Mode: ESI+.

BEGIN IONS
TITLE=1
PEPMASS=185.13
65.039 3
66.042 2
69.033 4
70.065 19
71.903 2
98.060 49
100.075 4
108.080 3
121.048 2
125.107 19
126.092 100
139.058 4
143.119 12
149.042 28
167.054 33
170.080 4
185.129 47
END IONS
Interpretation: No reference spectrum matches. No confident formula. By mass alone: 126.092 C7H12NO+, 98.060 C5H8NO+, 70.065 C4H8N+. Possible markers: 70.065 (proline immonium). It comes off at 343 s.

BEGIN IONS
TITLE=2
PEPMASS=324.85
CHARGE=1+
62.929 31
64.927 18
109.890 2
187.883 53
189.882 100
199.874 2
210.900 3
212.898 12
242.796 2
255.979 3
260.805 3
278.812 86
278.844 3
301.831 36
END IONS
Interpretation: Likely inorganic or metal-containing ion. Estimated probability 0.80. It comes off at 344 s.

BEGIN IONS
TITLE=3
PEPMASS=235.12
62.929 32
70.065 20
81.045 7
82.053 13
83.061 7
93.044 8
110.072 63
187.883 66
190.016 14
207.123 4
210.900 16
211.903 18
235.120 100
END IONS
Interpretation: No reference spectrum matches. No confident formula. By mass alone: 110.072 C5H8N3+, 93.044 C5H5N2+, 70.065 C4H8N+. Possible markers: 110.072 (histidine immonium), 70.065 (proline immonium). It comes off at 344 s.

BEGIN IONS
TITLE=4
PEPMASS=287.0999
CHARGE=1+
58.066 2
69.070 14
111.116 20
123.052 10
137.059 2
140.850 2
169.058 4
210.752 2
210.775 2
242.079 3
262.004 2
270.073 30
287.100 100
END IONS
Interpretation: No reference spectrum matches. No confident formula. By mass alone: 69.070 C5H9+. It comes off at 344 s.

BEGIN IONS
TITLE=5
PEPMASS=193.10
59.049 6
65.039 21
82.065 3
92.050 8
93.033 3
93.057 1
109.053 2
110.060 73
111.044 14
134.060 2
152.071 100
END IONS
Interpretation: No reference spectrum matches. No confident formula. By mass alone: 65.039 C5H5+, 59.049 C3H7O+. It comes off at 345 s.

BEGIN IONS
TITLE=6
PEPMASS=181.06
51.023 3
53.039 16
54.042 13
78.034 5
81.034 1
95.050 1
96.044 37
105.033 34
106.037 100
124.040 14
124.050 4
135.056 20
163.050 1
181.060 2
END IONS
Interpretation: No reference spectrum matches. No confident formula. By mass alone: 124.040 C6H6NO2+, 96.044 C5H6NO+, 53.039 C4H5+. It comes off at 346 s.

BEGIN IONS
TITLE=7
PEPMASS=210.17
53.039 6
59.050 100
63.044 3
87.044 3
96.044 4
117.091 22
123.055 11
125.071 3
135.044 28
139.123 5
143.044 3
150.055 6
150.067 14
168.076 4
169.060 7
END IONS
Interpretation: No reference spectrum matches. No confident formula. It comes off at 346 s.

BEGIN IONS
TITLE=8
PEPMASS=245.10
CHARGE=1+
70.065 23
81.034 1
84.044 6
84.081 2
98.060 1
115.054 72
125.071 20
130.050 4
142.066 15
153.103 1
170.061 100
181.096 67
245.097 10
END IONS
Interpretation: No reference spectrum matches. No confident formula. By mass alone: 125.071 C6H9N2O+, 115.054 C9H7+, 70.065 C4H8N+. Possible markers: 70.065 (proline immonium). It comes off at 347 s.

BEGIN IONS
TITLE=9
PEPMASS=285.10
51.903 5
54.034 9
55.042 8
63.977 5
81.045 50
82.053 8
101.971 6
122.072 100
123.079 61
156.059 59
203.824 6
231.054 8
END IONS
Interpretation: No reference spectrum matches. No confident formula. By mass alone: 122.072 C6H8N3+, 81.045 C4H5N2+, 54.034 C3H4N+. It comes off at 347 s.

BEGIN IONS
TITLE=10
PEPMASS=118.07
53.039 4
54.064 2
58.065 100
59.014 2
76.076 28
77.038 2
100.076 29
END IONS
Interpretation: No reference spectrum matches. No confident formula. By mass alone: 58.065 C3H8N+. It comes off at 348 s.

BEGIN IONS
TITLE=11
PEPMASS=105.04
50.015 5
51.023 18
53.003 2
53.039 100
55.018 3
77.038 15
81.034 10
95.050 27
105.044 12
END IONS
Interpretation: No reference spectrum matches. No confident formula. It comes off at 348 s.

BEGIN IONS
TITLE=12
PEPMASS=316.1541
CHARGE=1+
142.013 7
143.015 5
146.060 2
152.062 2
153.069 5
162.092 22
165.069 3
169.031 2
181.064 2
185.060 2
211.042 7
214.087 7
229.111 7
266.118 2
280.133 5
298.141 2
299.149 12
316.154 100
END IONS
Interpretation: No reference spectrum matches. No confident formula. It comes off at 349 s.

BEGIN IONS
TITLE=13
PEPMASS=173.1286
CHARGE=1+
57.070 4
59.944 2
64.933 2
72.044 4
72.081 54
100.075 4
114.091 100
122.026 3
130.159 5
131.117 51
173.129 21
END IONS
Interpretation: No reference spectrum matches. No confident formula. By mass alone: 114.091 C6H12NO+, 72.081 C4H10N+. It comes off at 349 s.

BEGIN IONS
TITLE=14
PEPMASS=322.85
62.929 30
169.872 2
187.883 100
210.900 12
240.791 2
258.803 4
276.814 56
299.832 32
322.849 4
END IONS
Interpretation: Likely inorganic or metal-containing ion. Estimated probability 0.80. It comes off at 350 s.

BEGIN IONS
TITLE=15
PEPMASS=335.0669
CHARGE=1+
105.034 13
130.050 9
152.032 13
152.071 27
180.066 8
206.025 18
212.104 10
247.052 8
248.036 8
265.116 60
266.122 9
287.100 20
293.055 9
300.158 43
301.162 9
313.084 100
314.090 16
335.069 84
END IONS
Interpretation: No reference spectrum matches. No confident formula. By mass alone: 130.050 C5H8NO3+. It comes off at 351 s.

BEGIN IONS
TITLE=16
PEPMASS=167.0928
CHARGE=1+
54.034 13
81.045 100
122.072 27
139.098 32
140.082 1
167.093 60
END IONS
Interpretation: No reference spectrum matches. No confident formula. By mass alone: 122.072 C6H8N3+, 81.045 C4H5N2+. It comes off at 351 s.

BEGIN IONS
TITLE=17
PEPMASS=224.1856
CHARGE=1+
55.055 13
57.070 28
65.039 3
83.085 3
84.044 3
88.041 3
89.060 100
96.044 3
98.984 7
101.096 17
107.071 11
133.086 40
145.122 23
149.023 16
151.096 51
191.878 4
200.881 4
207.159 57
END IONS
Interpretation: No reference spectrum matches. No confident formula. It comes off at 351 s.

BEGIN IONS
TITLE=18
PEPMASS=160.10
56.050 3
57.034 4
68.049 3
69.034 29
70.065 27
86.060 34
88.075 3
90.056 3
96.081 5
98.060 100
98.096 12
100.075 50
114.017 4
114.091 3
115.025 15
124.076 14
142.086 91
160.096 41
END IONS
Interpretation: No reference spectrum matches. No confident formula. It comes off at 351 s.

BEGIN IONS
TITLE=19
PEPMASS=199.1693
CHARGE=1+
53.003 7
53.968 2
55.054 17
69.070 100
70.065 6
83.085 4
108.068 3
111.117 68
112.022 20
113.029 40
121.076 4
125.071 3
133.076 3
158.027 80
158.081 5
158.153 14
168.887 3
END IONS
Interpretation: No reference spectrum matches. No confident formula. By mass alone: 111.117 C8H15+, 69.070 C5H9+, 55.054 C4H7+. It comes off at 351 s.

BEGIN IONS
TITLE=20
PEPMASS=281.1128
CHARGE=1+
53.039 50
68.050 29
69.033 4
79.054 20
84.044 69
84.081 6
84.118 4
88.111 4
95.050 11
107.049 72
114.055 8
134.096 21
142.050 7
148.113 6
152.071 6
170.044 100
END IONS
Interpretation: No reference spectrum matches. No confident formula. By mass alone: 84.044 C4H6NO+, 68.050 C4H6N+, 53.039 C4H5+. Possible markers: 84.044 (glutamate or glutamine fragment). It comes off at 352 s.

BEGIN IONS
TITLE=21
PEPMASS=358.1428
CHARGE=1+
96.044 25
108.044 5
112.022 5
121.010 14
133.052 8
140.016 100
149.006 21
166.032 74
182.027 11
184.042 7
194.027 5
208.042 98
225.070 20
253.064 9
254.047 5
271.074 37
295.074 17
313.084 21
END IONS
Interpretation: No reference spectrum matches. No confident formula. By mass alone: 108.044 C6H6NO+, 96.044 C5H6NO+. It comes off at 352 s.

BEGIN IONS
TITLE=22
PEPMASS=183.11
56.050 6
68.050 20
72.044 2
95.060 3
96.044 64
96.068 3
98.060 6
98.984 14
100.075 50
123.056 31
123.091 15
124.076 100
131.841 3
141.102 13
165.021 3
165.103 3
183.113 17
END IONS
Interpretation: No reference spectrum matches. No confident formula. By mass alone: 141.102 C7H13N2O+, 100.075 C5H10NO+, 56.050 C3H6N+. It comes off at 353 s.

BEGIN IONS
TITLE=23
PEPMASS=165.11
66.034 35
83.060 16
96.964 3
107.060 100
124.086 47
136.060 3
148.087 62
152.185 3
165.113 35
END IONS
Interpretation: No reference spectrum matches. No confident formula. By mass alone: 83.060 C4H7N2+. It comes off at 353 s.

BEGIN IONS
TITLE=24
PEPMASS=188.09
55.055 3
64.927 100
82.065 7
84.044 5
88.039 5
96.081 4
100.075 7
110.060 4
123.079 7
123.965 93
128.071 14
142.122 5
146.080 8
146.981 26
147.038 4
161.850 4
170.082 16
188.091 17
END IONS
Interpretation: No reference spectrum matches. No confident formula. By mass alone: 100.075 C5H10NO+, 84.044 C4H6NO+, 82.065 C5H8N+. It comes off at 353 s.

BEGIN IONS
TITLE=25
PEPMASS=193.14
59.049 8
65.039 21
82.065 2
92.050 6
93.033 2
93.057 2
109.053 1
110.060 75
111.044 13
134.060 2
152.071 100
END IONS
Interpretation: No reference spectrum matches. No confident formula. It comes off at 354 s.

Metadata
Species: Homo sapiens
Acquired on: Q Exactive
Study design: Spot urine samples from patients in a resistant hypertension study were profiled by LC-MS/MS to validate screening for antihypertensive drugs and to annotate endogenous molecular families. The samples are observational with no intervention group; a pooled sample is also included.
Material: urine
Smoking: NonSmoker
Clinical group: resistant hypertension patients
Extract: chloroform/methanol/water (1:3:1)
Method: pHILIC, Q Exactive, positive mode MS/MS
Project: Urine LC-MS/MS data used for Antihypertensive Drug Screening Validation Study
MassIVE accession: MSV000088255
